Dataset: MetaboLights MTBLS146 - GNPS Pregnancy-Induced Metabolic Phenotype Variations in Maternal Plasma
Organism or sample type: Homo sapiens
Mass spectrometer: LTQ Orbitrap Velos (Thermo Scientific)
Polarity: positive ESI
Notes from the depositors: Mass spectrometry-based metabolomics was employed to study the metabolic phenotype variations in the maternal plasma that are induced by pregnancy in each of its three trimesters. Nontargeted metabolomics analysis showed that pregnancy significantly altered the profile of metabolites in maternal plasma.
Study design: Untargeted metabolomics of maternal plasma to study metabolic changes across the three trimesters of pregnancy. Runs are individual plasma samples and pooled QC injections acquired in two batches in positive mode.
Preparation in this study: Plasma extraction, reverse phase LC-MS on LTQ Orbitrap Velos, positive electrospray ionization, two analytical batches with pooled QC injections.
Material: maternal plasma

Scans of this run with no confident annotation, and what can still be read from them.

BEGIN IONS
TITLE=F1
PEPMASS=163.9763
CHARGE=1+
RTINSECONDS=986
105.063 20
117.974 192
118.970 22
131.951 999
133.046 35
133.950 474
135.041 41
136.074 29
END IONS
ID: Reads as inorganic or metal-containing ion. This scan alone may not settle the call. (p = 0.71)

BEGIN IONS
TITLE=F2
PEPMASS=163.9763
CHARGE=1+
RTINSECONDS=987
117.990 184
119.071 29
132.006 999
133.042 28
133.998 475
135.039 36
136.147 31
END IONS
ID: Reads as inorganic or metal-containing ion. This scan alone may not settle the call. (p = 0.74)

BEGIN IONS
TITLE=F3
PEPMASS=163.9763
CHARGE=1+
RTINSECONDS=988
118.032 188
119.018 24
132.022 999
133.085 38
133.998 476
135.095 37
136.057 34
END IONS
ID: Reads as inorganic or metal-containing ion. This scan alone may not settle the call. (p = 0.74)

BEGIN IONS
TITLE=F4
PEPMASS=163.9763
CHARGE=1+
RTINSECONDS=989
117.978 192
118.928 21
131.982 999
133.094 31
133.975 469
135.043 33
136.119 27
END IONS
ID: Reads as inorganic or metal-containing ion. This scan alone may not settle the call. (p = 0.70)

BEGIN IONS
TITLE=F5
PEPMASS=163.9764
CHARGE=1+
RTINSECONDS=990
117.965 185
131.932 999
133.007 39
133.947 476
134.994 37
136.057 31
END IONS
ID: Reads as inorganic or metal-containing ion. This scan alone may not settle the call. (p = 0.69)

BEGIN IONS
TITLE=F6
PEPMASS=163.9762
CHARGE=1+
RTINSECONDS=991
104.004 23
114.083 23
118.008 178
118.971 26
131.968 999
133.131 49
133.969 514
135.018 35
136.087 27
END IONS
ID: Reads as inorganic or metal-containing ion. This scan alone may not settle the call. (p = 0.76)

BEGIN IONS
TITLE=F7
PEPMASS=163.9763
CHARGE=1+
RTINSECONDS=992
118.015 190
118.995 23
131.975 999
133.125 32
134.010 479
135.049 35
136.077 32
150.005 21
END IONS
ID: Reads as inorganic or metal-containing ion. This scan alone may not settle the call. (p = 0.73)

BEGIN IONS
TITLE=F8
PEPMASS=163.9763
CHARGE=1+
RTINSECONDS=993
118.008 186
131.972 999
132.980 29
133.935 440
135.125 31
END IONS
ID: Reads as inorganic or metal-containing ion. This scan alone may not settle the call. (p = 0.72)

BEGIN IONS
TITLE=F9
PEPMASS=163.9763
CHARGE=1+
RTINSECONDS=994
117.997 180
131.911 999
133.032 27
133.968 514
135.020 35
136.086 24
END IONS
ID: Reads as inorganic or metal-containing ion. This scan alone may not settle the call. (p = 0.66)

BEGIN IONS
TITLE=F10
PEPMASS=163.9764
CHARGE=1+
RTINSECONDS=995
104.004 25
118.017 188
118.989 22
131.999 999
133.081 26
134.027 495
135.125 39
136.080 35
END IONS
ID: Reads as inorganic or metal-containing ion. This scan alone may not settle the call. (p = 0.72)

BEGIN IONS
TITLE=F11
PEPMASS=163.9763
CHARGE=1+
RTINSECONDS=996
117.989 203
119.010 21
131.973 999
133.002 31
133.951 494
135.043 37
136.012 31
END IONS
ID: Reads as inorganic or metal-containing ion. This scan alone may not settle the call. (p = 0.66)

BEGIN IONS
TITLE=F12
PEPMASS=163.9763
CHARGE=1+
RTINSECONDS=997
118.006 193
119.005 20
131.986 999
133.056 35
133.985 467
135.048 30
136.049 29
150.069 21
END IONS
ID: Reads as nickel adduct ion (NiC7H6O+). This scan alone may not settle the call. (p = 0.59)

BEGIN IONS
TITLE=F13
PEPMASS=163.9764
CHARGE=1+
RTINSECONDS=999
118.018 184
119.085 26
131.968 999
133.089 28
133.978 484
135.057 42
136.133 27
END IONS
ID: Reads as inorganic or metal-containing ion. This scan alone may not settle the call. (p = 0.71)

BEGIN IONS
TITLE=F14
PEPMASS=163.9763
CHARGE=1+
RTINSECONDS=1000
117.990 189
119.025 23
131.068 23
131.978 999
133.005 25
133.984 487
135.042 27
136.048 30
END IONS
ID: Reads as inorganic or metal-containing ion. This scan alone may not settle the call. (p = 0.73)

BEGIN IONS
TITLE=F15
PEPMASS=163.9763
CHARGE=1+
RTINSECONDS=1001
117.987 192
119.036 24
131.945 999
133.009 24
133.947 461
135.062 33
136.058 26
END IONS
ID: Reads as inorganic or metal-containing ion. (p = 0.80)

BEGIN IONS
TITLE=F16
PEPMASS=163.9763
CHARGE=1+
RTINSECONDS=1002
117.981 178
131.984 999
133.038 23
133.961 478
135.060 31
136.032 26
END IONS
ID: Reads as inorganic or metal-containing ion. This scan alone may not settle the call. (p = 0.75)

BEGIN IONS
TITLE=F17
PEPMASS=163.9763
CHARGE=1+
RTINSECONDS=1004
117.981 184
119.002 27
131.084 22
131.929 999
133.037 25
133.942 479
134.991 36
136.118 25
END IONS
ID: Reads as inorganic or metal-containing ion. This scan alone may not settle the call. (p = 0.75)

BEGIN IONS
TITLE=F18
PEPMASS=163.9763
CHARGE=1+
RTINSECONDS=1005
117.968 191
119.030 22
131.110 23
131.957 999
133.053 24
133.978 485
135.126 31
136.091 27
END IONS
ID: Reads as inorganic or metal-containing ion. This scan alone may not settle the call. (p = 0.67)

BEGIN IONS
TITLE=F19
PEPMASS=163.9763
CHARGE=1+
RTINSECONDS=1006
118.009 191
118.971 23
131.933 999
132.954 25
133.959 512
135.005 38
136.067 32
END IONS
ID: Reads as inorganic or metal-containing ion. This scan alone may not settle the call. (p = 0.74)
